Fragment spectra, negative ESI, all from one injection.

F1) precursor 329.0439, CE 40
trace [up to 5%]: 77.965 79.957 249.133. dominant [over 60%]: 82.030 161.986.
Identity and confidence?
Fragments with one fitting formula: 82.030 C4H4NO-. Formula candidates: C12H13N2O7S-, score 0.22. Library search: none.

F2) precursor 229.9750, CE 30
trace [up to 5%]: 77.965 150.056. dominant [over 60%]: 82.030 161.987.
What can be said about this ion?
Ion C5H5NNaO6S-, likely [M-H+HCOONa]- of C4H5NO4S; structure open. Another ion of the same compound would help confirm this.

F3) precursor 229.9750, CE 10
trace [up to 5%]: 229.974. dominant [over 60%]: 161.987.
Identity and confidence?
Ion C5H5NNaO6S-, likely [M-H+HCOONa]- of C4H5NO4S; structure open. Another ion of the same compound would help confirm this.

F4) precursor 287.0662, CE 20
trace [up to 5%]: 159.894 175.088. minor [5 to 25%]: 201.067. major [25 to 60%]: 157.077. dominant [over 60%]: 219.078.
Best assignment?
Formula candidates: C14H11N2O5-, score 0.14. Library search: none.

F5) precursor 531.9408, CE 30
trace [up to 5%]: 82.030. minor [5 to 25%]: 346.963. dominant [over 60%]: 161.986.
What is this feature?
Likely inorganic or metal-containing ion.

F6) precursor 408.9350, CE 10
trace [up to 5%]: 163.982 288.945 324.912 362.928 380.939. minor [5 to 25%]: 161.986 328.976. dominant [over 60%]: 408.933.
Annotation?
Likely inorganic or metal-containing ion.

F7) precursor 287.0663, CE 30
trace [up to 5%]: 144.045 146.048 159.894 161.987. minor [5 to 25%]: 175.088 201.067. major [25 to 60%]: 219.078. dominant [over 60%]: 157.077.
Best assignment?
Fragments with one fitting formula: 157.077 C10H9N2-. Formula candidates: C14H11N2O5-, score 0.16. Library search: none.

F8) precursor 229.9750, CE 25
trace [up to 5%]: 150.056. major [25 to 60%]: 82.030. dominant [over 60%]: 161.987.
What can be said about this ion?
Ion C5H5NNaO6S-, likely [M-H+HCOONa]- of C4H5NO4S; structure open. Another ion of the same compound would help confirm this.

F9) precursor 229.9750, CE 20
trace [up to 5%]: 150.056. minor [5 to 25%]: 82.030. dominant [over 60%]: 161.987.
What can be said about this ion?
Ion C5H5NNaO6S-, likely [M-H+HCOONa]- of C4H5NO4S; structure open. Another ion of the same compound would help confirm this.

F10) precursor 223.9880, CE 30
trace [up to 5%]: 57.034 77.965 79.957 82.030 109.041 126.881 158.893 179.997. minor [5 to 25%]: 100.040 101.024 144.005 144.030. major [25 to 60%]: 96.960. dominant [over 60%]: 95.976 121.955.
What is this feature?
Fragments with one fitting formula: 101.024 C4H5O3-, 100.040 C4H6NO2-. Formula candidates: C5H6NO7S-, score 0.82. Top candidate: [M-H]- of C5H7NO7S. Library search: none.

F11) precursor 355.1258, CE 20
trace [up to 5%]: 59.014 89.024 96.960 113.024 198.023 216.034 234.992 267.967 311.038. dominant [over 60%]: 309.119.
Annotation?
Precursor loses CH2O2 to 309.119. Tentative composition C13H23O11-.

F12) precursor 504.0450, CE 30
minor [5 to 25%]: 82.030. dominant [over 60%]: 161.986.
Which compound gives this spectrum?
Likely inorganic or metal-containing ion.

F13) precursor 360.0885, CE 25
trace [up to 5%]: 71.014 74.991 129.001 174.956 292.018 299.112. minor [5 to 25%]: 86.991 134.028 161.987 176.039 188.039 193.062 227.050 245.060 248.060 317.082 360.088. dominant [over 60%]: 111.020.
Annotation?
Formula candidates: C13H18N3O7S-, score 0.38. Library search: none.

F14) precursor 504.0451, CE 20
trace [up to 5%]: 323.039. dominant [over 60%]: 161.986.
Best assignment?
Likely inorganic or metal-containing ion.

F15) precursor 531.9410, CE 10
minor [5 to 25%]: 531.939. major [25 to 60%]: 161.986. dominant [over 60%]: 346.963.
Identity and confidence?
Likely inorganic or metal-containing ion. A better scan would help confirm this.

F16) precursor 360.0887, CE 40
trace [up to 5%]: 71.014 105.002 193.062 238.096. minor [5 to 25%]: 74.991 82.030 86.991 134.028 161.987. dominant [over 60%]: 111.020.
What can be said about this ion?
Fragments with one fitting formula: 82.030 C4H4NO-. Formula candidates: C13H18N3O7S-, score 0.44. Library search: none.

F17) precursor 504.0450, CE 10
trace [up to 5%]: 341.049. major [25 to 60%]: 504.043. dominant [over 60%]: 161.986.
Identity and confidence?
Likely inorganic or metal-containing ion.

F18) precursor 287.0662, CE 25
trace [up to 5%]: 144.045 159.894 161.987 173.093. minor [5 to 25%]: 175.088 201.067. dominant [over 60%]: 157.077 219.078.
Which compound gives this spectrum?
Fragments with one fitting formula: 157.077 C10H9N2-. Formula candidates: C14H11N2O5-, score 0.13. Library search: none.

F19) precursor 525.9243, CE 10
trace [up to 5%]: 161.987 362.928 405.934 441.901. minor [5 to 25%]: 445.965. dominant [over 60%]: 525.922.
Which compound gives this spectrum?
Likely inorganic or metal-containing ion.

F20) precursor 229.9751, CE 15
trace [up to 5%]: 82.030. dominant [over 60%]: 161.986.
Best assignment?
Ion C5H5NNaO6S-, likely [M-H+HCOONa]- of C4H5NO4S; structure open. Another ion of the same compound would help confirm this.

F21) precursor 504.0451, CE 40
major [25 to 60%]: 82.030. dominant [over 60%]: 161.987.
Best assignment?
Likely inorganic or metal-containing ion. A better scan would help confirm this.

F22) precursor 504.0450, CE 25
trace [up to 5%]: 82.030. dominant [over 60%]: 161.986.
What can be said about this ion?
Likely inorganic or metal-containing ion.

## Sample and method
Species named by the depositors: Homo sapiens
Project: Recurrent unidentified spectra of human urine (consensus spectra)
